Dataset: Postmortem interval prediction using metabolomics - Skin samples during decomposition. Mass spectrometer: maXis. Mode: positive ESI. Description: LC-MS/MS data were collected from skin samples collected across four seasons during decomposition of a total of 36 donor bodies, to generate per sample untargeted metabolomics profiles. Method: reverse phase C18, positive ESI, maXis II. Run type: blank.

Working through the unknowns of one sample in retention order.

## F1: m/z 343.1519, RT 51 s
x 105.0333, intensity 103, ion C7H5O+
x 106.0416, intensity 73
x 163.0404, intensity 189, ion C9H7O3+ loss of C11H16O2
x 163.0755, intensity 999, ion C10H11O2+ loss of C10H12O3
x 164.0397, intensity 82
x 164.0612, intensity 57
x 164.0879, intensity 86
x 219.0695, intensity 37
x 247.2361, intensity 65
x 267.2200, intensity 53
x 285.0292, intensity 50
x 295.0841, intensity 39
x 310.2023, intensity 57
x 331.1918, intensity 42
x 331.2119, intensity 36
x 339.2202, intensity 38
Call: Tentatively Di(propylene glycol) dibenzoate, CC(COCC(C)OC(=O)c1ccccc1)OC(=O)c1ccccc1 (C20H22O5, [M+H]+). A better scan would help confirm this. Estimated probability 0.53.
Possible structures for C20H22O5 [M+H]+ (probability): Di(propylene glycol) dibenzoate, CC(COCC(C)OC(=O)c1ccccc1)OC(=O)c1ccccc1 0.53 | 2-(2-benzoyloxypropoxy)propyl benzoate, CC(COC(=O)c1ccccc1)OCC(C)OC(=O)c1ccccc1 0.10 | 3-(3-benzoyloxypropoxy)propyl benzoate, O=C(OCCCOCCCOC(=O)c1ccccc1)c1ccccc1 0.09 | 3-(2-benzoyloxypropoxy)propyl benzoate, CC(COCCCOC(=O)c1ccccc1)OC(=O)c1ccccc1 0.05 | none of these 0.23

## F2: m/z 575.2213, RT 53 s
x 164.9264, intensity 31
x 222.9415, intensity 32
x 233.0801, intensity 119
x 259.0955, intensity 47
x 261.1053, intensity 302
x 262.0510, intensity 59
x 262.1272, intensity 49
x 265.0963, intensity 42
x 311.1981, intensity 47
x 337.0078, intensity 38
x 337.1017, intensity 999, ion C18H18NaO5+
x 338.0460, intensity 31
x 338.0917, intensity 140
x 338.1170, intensity 90
x 339.1060, intensity 52
x 339.1860, intensity 36
x 365.0715, intensity 107
x 365.1351, intensity 666
x 366.0964, intensity 87
x 366.1366, intensity 231
x 367.1407, intensity 81
x 401.1821, intensity 37
x 481.0513, intensity 38
x 519.1642, intensity 40, ion C27H28NaO9+ loss of C4H8
x 558.2969, intensity 33
Call: C31H36NaO9+; most likely C31H36O9 as [M+Na]+. No structure assigned. Estimated probability 0.74.

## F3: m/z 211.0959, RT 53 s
x 85.0988, intensity 49
x 105.0073, intensity 47
x 105.0337, intensity 777, ion C7H5O+ benzoyl
x 143.1046, intensity 45
x 149.0597, intensity 999, ion C9H9O2+ (piece *CCOC(=O)c1ccccc1)
x 150.0219, intensity 35
x 150.0609, intensity 157
x 181.0580, intensity 37
x 189.8474, intensity 31
x 193.1350, intensity 38
x 211.0926, intensity 209
Call: Likely 2-(2-Hydroxyethoxy)ethyl benzoate, O=C(OCCOCCO)c1ccccc1 (C11H14O4, [M+H]+). Estimated probability 0.75.
Possible structures for C11H14O4 [M+H]+ (probability): 2-(2-Hydroxyethoxy)ethyl benzoate, O=C(OCCOCCO)c1ccccc1 0.75 | none of these 0.25

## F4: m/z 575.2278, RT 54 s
x 233.0682, intensity 69, ion C9H13O7+
x 261.1082, intensity 435, ion C13H18NaO4+
x 262.1174, intensity 107
x 337.0423, intensity 83
x 337.1067, intensity 580
x 338.1081, intensity 193
x 365.1349, intensity 999
x 366.1213, intensity 190
x 514.8505, intensity 30
Call: C31H36NaO9+; most likely C31H36O9 as [M+Na]+. No structure assigned. Estimated probability 0.76.

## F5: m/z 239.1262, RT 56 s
x 81.0652, intensity 102
x 95.0847, intensity 83, ion C7H11+ loss of C6H8O4
x 105.0345, intensity 272, ion C7H5O+ loss of C6H14O3
x 117.0946, intensity 162
x 137.0980, intensity 103
x 163.0741, intensity 999, ion C10H11O2+ loss of C3H8O2
x 164.0497, intensity 73
x 164.0704, intensity 90
x 169.1187, intensity 83
x 199.0455, intensity 90
x 203.1624, intensity 82
x 215.2038, intensity 53
Call: C13H19O4+; most likely C13H18O4 as [M+H]+. No structure assigned. A better scan would help confirm this. Estimated probability 0.91.

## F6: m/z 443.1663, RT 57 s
x 228.0623, intensity 31
x 233.0372, intensity 246
x 233.0780, intensity 999, ion C11H14NaO4+
x 234.0800, intensity 178
x 261.0374, intensity 56
x 268.1675, intensity 40
x 284.1002, intensity 41
x 308.9937, intensity 33
Call: Composition C22H28NaO8+; not identified further. A better scan would help confirm this. Estimated probability 0.95.

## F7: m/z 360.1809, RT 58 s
x 105.0075, intensity 50
x 105.0318, intensity 194, ion C7H5O+
x 163.0489, intensity 157
x 163.0743, intensity 999, ion C10H11O2+ loss of C10H15NO3
x 163.1481, intensity 65, ion C12H19+ loss of C8H7NO5
x 163.1767, intensity 31
x 163.9395, intensity 44
x 164.0793, intensity 160
x 237.1083, intensity 87
x 265.2255, intensity 46
x 325.1909, intensity 33
x 331.0262, intensity 60
x 331.2015, intensity 42
x 333.1154, intensity 41
x 349.2184, intensity 67
Call: Tentatively Di(propylene glycol) dibenzoate, CC(COCC(C)OC(=O)c1ccccc1)OC(=O)c1ccccc1 or a related isomer (C20H22O5, [M+NH4]+). A better scan would help confirm this. Estimated probability 0.60.
Possible structures for C20H22O5 [M+NH4]+ (probability): Di(propylene glycol) dibenzoate, CC(COCC(C)OC(=O)c1ccccc1)OC(=O)c1ccccc1 0.26 | 2-(2-benzoyloxypropoxy)propyl benzoate, CC(COC(=O)c1ccccc1)OCC(C)OC(=O)c1ccccc1 0.09 | 2-(1-benzoyloxypropan-2-yloxy)propyl benzoate, CC(COC(=O)c1ccccc1)OC(C)COC(=O)c1ccccc1 0.08 | 3-(3-benzoyloxypropoxy)propyl benzoate, O=C(OCCCOCCCOC(=O)c1ccccc1)c1ccccc1 0.06 | none of these 0.51

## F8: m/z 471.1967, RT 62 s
x 133.9723, intensity 116
x 138.9933, intensity 67
x 229.0518, intensity 93, ion C13H9O4+
x 233.0682, intensity 327, ion C9H13O7+
x 234.0657, intensity 103
x 261.0169, intensity 71
x 261.1094, intensity 999
x 262.0482, intensity 61
x 262.1210, intensity 182
x 263.1024, intensity 170, ion C16H16NaO2+
x 267.1395, intensity 42, ion C18H19O2+
x 285.0821, intensity 118
x 286.0711, intensity 59
x 337.0905, intensity 52
x 339.2264, intensity 54, ion C21H32NaO2+ loss of C3O6
x 391.1474, intensity 67
x 404.8392, intensity 52
x 437.1390, intensity 99
Call: C24H32NaO8+; most likely C24H32O8 as [M+Na]+. No structure assigned. A better scan would help confirm this. Estimated probability 0.76.

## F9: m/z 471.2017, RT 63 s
x 149.0032, intensity 87
x 157.9949, intensity 89
x 163.0336, intensity 120
x 233.0271, intensity 233
x 233.0847, intensity 382
x 233.9128, intensity 55
x 234.0695, intensity 89
x 261.1086, intensity 999, ion C13H18NaO4+
x 262.1043, intensity 129
x 265.1423, intensity 45
x 282.9954, intensity 75
x 337.1133, intensity 73
x 349.0253, intensity 69
x 397.3815, intensity 75
x 425.2497, intensity 53
x 449.2399, intensity 33
x 451.1948, intensity 55
x 465.1694, intensity 65
x 469.2162, intensity 55
Call: C24H32NaO8+; most likely C24H32O8 as [M+Na]+. No structure assigned. A better scan would help confirm this. Estimated probability 0.73.

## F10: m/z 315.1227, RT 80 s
x 105.0324, intensity 105, ion C7H5O+ benzoyl
x 148.9882, intensity 48
x 149.0176, intensity 97
x 149.0602, intensity 999, ion C9H9O2+ (piece *CCOC(=O)c1ccccc1)
x 150.0640, intensity 127
x 169.1238, intensity 41
x 224.0980, intensity 32
Call: Likely Diethylene glycol dibenzoate, O=C(OCCOCCOC(=O)c1ccccc1)c1ccccc1 (C18H18O5, [M+H]+). Estimated probability 0.83.
Possible structures for C18H18O5 [M+H]+ (probability): Diethylene glycol dibenzoate, O=C(OCCOCCOC(=O)c1ccccc1)c1ccccc1 0.83 | none of these 0.17

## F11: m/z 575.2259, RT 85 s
x 164.9231, intensity 42
x 185.0610, intensity 46, ion C12H9O2+
x 197.8702, intensity 40
x 233.0400, intensity 36
x 233.0581, intensity 74
x 233.0739, intensity 57
x 243.0845, intensity 41
x 251.0858, intensity 31
x 259.0757, intensity 31
x 261.0475, intensity 37
x 261.0754, intensity 67
x 261.1078, intensity 361, ion C13H18NaO4+
x 262.1251, intensity 41
x 267.1605, intensity 37
x 311.1521, intensity 43, ion C16H23O6+
x 336.9347, intensity 44
x 337.1031, intensity 957, ion C18H18NaO5+
x 338.1139, intensity 148
x 339.2333, intensity 47
x 365.0663, intensity 82
x 365.1372, intensity 999
x 366.0779, intensity 31
x 366.1410, intensity 133
x 368.2150, intensity 54
x 529.2869, intensity 46
Call: C31H36NaO9+; most likely C31H36O9 as [M+Na]+. No structure assigned. Estimated probability 0.77.

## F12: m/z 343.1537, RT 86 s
x 105.0335, intensity 312, ion C7H5O+
x 106.0391, intensity 44
x 162.9898, intensity 47
x 163.0390, intensity 50, ion C9H7O3+ loss of C11H16O2
x 163.0759, intensity 999, ion C10H11O2+ loss of C10H12O3
x 164.0736, intensity 143
x 265.2548, intensity 32
x 266.2608, intensity 35
x 279.2312, intensity 35
x 295.0508, intensity 34
x 313.0637, intensity 38
x 331.1816, intensity 43
Call: Tentatively Di(propylene glycol) dibenzoate, CC(COCC(C)OC(=O)c1ccccc1)OC(=O)c1ccccc1 (C20H22O5, [M+H]+). A better scan would help confirm this. Estimated probability 0.54.
Possible structures for C20H22O5 [M+H]+ (probability): Di(propylene glycol) dibenzoate, CC(COCC(C)OC(=O)c1ccccc1)OC(=O)c1ccccc1 0.54 | 2-(2-benzoyloxypropoxy)propyl benzoate, CC(COC(=O)c1ccccc1)OCC(C)OC(=O)c1ccccc1 0.18 | 3-(3-benzoyloxypropoxy)propyl benzoate, O=C(OCCCOCCCOC(=O)c1ccccc1)c1ccccc1 0.06 | 2-(1-benzoyloxypropan-2-yloxy)propyl benzoate, CC(COC(=O)c1ccccc1)OC(C)COC(=O)c1ccccc1 0.06 | none of these 0.16

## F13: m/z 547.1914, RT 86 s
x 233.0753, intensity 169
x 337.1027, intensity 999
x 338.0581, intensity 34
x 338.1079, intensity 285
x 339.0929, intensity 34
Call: Candidate ion formulas, none certain: C26H31N2O11+ (91% of fragment height). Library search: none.

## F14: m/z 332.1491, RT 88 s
x 105.0377, intensity 88
x 148.9946, intensity 118
x 149.0130, intensity 57
x 149.0329, intensity 142
x 149.0582, intensity 999, ion C9H9O2+ loss of C9H13NO3
x 150.0482, intensity 110
x 151.0985, intensity 60
x 165.0547, intensity 73, ion C9H9O3+ loss of C9H13NO2
x 167.0620, intensity 55
x 179.0031, intensity 46
x 315.1150, intensity 61
Call: Tentative composition C18H22NO5+. Estimated probability 0.58.
Possible structures for C18H18O5 [M+NH4]+ (probability): Diethylene glycol dibenzoate, O=C(OCCOCCOC(=O)c1ccccc1)c1ccccc1 0.29 | none of these 0.71

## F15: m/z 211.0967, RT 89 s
x 105.0307, intensity 407
x 106.0400, intensity 51
x 148.9781, intensity 31
x 149.0600, intensity 999, ion C9H9O2+ (piece *CCOC(=O)c1ccccc1)
x 149.9886, intensity 32
x 150.0576, intensity 130
x 179.0833, intensity 42
x 197.0130, intensity 55
x 211.0949, intensity 111, ion precursor
Call: Likely 2-(2-Hydroxyethoxy)ethyl benzoate, O=C(OCCOCCO)c1ccccc1 (C11H14O4, [M+H]+). A better scan would help confirm this. Estimated probability 0.77.
Possible structures for C11H14O4 [M+H]+ (probability): 2-(2-Hydroxyethoxy)ethyl benzoate, O=C(OCCOCCO)c1ccccc1 0.77 | none of these 0.23

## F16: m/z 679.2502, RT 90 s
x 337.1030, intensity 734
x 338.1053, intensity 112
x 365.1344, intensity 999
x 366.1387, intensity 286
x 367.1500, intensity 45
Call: Candidate ion formulas, none certain: C33H44O13P+ (93% of fragment height). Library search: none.
